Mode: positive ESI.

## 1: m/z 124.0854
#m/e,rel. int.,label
82.0537,9,
83.0582,12,C2H8N2Na+ loss of C2H3N
124.0854,100,C4H11N3Na+ precursor
What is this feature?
Ion formula probably C4H11N3Na+. This scan alone may not settle the call. (p = 0.83). Observed at 8.0 min.

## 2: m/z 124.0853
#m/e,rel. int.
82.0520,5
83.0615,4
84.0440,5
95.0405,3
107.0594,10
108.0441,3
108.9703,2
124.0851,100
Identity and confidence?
Precursor loses NH3 to 107.0594. No formula scored well. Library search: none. Observed at 8.6 min.

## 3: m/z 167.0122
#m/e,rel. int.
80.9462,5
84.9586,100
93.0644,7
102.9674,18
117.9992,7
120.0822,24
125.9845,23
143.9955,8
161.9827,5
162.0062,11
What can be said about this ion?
Likely inorganic or metal-containing ion. (p = 0.80). Observed at 5.6 min.

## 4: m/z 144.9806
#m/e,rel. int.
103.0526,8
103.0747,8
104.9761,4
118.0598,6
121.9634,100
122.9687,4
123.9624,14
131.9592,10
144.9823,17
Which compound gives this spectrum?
Likely inorganic or metal-containing ion. (p = 0.80). Observed at 8.9 min.

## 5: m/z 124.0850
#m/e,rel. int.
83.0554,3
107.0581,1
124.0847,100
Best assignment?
Ion formula probably C4H11N3Na+. This scan alone may not settle the call. Observed at 8.8 min.

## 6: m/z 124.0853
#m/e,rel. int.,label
82.0509,2,
83.0594,11,C4H7N2+ loss of H4NNa
124.0848,100,C4H11N3Na+ precursor
What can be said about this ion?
C4H11N3Na+; most likely C4H11N3 as [M+Na]+. No structure assigned. This scan alone may not settle the call. (p = 0.72). Observed at 8.0 min.

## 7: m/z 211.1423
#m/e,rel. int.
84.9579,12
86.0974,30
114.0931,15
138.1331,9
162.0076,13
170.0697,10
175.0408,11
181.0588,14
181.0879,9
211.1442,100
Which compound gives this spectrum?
Ion formula probably C11H19N2O2+. This scan alone may not settle the call. Observed at 4.4 min.

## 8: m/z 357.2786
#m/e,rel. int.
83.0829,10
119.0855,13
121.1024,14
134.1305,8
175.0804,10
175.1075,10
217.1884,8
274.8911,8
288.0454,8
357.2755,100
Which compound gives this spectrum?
Composition C24H37O2+; not identified further. Observed at 4.1 min.

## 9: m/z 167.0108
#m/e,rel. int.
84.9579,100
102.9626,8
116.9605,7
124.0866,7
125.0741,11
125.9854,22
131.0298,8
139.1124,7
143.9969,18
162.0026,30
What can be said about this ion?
Likely inorganic or metal-containing ion. (p = 0.80). Observed at 4.5 min.

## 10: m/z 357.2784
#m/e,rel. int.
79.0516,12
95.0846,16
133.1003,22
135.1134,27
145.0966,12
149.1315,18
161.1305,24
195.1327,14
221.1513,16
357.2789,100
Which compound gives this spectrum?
Ion formula probably C24H37O2+. Observed at 3.6 min.

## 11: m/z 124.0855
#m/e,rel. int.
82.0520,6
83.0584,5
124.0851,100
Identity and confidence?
Ion formula probably C4H11N3Na+. This scan alone may not settle the call. Observed at 8.2 min.

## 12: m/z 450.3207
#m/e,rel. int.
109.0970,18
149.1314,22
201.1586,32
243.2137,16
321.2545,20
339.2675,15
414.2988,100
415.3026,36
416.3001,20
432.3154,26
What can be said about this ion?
C26H44NO5+; most likely C26H43NO5 as [M+H]+. No structure assigned. Much of the strong signal is not assigned to this ion. Observed at 3.6 min.

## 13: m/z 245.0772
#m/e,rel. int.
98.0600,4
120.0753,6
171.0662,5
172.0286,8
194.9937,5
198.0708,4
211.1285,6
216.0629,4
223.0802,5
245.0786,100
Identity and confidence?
Ion formula probably C12H14NaO4+. This scan alone may not settle the call. Observed at 3.5 min.

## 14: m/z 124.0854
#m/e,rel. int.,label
84.0370,2,
107.0572,3,C4H8N2Na+ loss of NH3
124.0853,100,C4H11N3Na+ precursor
What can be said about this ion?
Ion formula probably C4H11N3Na+. This scan alone may not settle the call. (p = 0.57). Observed at 8.4 min.

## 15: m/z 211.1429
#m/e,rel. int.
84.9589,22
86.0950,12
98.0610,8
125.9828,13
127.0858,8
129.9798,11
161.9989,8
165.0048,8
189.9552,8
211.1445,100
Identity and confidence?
Composition C11H19N2O2+; not identified further. This scan alone may not settle the call. Observed at 4.9 min.

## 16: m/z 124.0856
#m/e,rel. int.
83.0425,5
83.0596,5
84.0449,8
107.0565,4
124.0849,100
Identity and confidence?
Ion formula probably C4H11N3Na+. This scan alone may not settle the call. Observed at 8.1 min.

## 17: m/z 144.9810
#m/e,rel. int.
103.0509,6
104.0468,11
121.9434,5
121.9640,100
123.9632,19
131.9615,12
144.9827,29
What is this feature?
Likely inorganic or metal-containing ion. (p = 0.80). Observed at 8.9 min.

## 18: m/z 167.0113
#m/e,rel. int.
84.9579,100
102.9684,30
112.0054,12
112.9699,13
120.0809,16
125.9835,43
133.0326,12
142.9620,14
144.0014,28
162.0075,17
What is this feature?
Likely inorganic or metal-containing ion. (p = 0.80). Observed at 5.1 min.

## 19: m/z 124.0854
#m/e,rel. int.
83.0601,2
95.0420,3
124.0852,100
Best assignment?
Ion formula probably C4H11N3Na+. This scan alone may not settle the call. Observed at 8.5 min.

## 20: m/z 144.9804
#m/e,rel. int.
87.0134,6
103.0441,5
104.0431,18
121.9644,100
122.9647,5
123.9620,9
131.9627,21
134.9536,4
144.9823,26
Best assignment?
Ion formula probably C2H7ClO3P+. This scan alone may not settle the call. Much of the strong signal is not assigned to this ion. Observed at 8.7 min.

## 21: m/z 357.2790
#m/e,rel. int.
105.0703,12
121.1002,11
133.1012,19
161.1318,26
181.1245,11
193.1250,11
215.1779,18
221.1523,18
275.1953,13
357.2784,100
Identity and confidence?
Composition C24H37O2+; not identified further. Observed at 3.6 min.

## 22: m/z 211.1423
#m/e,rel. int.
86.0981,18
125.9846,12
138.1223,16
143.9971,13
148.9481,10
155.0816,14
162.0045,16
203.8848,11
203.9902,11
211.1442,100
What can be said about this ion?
Composition C11H19N2O2+; not identified further. This scan alone may not settle the call. Observed at 4.9 min.

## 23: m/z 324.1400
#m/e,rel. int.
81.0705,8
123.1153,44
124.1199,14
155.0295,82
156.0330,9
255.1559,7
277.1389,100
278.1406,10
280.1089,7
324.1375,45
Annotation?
Ion formula probably C14H23NNaO6+. This scan alone may not settle the call. Observed at 3.9 min.

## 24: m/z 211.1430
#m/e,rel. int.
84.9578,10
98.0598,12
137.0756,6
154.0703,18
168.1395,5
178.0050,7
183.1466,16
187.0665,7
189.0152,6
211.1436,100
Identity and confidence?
Ion formula probably C11H19N2O2+. Observed at 4.4 min.

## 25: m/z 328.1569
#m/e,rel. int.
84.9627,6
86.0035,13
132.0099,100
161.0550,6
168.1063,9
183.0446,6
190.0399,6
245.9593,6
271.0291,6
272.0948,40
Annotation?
Precursor loses C4H8 to 272.0948. No formula scored well. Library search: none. Observed at 3.7 min.

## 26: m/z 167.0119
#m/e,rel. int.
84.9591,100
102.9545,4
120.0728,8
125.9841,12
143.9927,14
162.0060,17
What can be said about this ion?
Likely inorganic or metal-containing ion. (p = 0.80). Observed at 4.0 min.

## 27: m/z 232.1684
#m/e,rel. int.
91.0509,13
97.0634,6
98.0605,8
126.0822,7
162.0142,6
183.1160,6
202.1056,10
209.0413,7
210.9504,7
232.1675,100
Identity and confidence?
Ion formula probably C15H22NO+. This scan alone may not settle the call. Observed at 3.7 min.

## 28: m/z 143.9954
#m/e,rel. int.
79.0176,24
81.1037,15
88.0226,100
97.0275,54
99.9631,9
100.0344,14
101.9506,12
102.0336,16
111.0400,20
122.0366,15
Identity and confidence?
Fragments with one fitting formula: 79.0176 C5H3O+. No formula scored well. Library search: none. Observed at 4.7 min.

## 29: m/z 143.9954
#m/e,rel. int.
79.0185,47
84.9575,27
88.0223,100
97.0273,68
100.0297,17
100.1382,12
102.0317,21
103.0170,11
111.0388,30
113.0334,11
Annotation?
No formula scored well. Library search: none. Observed at 3.6 min.

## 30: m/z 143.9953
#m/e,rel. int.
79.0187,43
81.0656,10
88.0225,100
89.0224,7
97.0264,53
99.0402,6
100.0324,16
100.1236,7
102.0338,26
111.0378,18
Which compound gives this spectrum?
No formula scored well. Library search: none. Observed at 5.8 min.

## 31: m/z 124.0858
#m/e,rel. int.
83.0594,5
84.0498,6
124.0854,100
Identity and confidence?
Ion formula probably C6H10N3+. This scan alone may not settle the call. Observed at 7.7 min.

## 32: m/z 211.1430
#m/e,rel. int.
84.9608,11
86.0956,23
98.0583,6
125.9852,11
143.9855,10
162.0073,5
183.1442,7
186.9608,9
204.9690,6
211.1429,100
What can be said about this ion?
Composition C11H19N2O2+; not identified further. This scan alone may not settle the call. Observed at 4.9 min.

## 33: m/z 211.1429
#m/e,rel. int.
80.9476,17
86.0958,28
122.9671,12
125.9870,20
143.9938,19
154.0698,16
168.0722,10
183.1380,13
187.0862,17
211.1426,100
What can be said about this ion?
Composition C11H19N2O2+; not identified further. This scan alone may not settle the call. Observed at 6.0 min.

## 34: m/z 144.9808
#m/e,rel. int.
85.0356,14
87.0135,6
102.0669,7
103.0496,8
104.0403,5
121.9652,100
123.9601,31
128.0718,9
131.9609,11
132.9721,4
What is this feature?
Likely inorganic or metal-containing ion. (p = 0.80). Observed at 8.9 min.

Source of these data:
Source given for the study: Homo sapiens
Mass spectrometer: maXis
Setting: anaerobic
Medium: reinforced clostridial medium
Extract: SPE, 100% methanol elution
Method: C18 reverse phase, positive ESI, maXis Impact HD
Material: culture supernatant
Project: HMP cultures full set
